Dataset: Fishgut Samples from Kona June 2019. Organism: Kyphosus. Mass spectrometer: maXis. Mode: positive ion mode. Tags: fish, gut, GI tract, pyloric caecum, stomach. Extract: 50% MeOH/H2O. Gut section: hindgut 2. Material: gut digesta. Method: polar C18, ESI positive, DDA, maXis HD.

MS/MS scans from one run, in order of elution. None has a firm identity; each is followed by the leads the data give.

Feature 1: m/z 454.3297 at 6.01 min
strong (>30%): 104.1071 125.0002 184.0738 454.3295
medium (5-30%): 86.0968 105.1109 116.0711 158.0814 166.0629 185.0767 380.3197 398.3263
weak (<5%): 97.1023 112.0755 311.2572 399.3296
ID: Probably LPC O-14:0, C22H48NO6P, as [M+H]+. (p = 0.78)

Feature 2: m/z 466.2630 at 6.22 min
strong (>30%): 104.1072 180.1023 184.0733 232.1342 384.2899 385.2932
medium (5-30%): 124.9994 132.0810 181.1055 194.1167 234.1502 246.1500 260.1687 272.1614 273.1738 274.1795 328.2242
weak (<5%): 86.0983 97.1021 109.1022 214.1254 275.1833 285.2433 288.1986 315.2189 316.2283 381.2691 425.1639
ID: Low-mass fragments fit 132.0810 C9H10N+, 104.1072 C5H14NO+. Candidate ion formulas, none certain: C25H40NO5S+ (score 0.56, explains 80%).

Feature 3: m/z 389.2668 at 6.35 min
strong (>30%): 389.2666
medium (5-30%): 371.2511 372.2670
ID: Tentative composition C22H38NaO4+. This scan alone may not settle the call.

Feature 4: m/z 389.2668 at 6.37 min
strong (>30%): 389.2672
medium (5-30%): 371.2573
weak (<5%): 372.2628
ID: Mass differences fit H2O to 371.2573. Tentative composition C22H38NaO4+. (p = 0.69)

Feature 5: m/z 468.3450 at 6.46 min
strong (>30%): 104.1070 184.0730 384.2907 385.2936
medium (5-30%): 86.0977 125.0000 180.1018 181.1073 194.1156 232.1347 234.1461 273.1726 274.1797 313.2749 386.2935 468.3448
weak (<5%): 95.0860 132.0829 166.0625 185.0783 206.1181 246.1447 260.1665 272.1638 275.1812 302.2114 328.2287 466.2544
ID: Composition C23H51NO6P+; not identified further.

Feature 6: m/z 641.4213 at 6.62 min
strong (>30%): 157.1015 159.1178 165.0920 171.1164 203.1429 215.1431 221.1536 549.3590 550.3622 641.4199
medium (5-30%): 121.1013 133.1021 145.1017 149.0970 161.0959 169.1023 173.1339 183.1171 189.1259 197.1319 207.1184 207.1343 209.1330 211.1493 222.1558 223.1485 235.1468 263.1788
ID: C40H58NaO5+; most likely C40H58O5 as [M+Na]+. No structure assigned. Another ion of the same compound would help confirm this. (p = 0.71)

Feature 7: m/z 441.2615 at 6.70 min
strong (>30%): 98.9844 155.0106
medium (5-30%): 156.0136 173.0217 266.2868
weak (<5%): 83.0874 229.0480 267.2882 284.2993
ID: A weak lead: LPG O-14:1, C20H41O8P, [M+H]+. (p = 0.55)

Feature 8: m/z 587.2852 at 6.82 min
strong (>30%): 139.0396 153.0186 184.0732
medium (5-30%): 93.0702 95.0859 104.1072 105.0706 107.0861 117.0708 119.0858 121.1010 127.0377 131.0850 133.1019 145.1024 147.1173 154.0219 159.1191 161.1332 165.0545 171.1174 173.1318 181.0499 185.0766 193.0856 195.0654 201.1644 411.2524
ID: Low-mass fragments fit 161.1332 C12H17+, 147.1173 C11H15+, 139.0396 C7H7O3+, 119.0858 C9H11+, 104.1072 C5H14NO+.

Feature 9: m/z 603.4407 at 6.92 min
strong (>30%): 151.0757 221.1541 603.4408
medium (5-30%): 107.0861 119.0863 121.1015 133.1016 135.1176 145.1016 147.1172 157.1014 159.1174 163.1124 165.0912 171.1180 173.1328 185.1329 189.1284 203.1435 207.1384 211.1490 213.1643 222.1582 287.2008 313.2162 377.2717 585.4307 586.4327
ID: Mass differences fit H2O to 585.4307. Tentative composition C40H59O4+. Class: Prenol lipids. (p = 0.89)

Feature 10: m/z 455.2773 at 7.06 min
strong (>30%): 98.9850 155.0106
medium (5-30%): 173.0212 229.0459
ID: C21H44O8P+; most likely C21H43O8P as [M+H]+. No structure assigned. (p = 0.97)

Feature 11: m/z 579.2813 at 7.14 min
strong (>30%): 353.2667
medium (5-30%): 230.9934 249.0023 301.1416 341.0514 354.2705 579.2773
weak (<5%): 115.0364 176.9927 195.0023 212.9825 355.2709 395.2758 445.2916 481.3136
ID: Probably SQMG 16:0, C25H48O11S, as [M+Na]+. (p = 0.73)

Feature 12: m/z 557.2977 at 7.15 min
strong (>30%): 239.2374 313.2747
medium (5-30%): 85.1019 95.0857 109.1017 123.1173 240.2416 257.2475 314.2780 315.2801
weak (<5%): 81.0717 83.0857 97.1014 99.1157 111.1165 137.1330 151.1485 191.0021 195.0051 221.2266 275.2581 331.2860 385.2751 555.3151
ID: A weak lead: SQMG 16:0, C25H48O11S, [M+H]+. (p = 0.66)

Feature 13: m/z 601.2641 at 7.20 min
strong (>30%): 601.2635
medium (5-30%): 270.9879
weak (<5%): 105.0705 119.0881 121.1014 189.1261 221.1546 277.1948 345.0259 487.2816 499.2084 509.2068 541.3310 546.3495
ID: Tentative composition C30H42NaO11+. This scan alone may not settle the call. (p = 0.74)

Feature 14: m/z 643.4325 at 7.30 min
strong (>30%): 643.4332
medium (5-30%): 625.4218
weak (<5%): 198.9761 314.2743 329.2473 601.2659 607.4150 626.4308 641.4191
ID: Mass differences fit H2O to 625.4218. Tentative composition C40H60NaO5+. (p = 0.64)

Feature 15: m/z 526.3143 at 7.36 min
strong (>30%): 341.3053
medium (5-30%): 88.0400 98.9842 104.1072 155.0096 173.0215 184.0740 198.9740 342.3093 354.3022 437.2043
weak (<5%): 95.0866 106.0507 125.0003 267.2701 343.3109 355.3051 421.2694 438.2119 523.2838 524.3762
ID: A weak lead: LPS 18:0, C24H48NO9P, [M+H]+. (p = 0.56)

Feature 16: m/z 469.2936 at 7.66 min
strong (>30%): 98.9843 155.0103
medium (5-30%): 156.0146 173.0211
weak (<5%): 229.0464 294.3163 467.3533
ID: A weak lead: LPG O-16:1, C22H45O8P, [M+H]+. (p = 0.69)

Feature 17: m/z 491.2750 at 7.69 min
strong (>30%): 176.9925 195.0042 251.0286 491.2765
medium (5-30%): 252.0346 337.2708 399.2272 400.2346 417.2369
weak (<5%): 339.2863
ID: Probably LPG O-16:1, C22H45O8P, as [M+Na]+. (p = 0.70)

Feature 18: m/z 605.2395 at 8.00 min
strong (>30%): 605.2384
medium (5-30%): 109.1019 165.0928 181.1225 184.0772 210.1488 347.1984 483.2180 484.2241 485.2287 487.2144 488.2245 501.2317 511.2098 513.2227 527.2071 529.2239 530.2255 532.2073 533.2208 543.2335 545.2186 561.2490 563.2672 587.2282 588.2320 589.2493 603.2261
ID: Mass differences fit H2O to 587.2282, CO2 to 561.2490, C2H4O2 to 545.2186. Low-mass fragments fit 109.1019 C8H13+. Candidate ion formulas, none certain: C33H32F3N4O4+ (score 0.27, explains 91%).

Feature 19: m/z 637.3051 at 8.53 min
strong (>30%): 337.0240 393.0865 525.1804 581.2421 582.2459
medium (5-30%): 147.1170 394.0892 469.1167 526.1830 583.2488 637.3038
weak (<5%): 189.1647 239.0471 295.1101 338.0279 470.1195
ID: Mass differences fit C4H8 to 581.2421. Tentative composition C33H51O8P2+. (p = 0.58)
